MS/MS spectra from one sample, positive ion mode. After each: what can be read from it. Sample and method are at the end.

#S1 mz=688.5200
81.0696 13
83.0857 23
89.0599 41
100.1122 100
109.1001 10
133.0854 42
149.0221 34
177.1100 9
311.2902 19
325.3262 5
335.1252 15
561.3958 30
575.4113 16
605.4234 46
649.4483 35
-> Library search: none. No confident formula. Small ions: 100.1122 C6H14N+, 89.0599 C4H9O2+, 83.0857 C6H11+, 81.0696 C6H9+.

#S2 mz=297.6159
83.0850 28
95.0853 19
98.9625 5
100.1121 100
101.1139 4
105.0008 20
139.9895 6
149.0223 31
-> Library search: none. No confident formula. Small ions: 95.0853 C7H11+, 83.0850 C6H11+.

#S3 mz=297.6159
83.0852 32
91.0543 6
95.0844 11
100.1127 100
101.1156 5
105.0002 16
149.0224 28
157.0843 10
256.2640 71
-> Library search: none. No confident formula. Small ions: 91.0543 C7H7+, 83.0852 C6H11+.
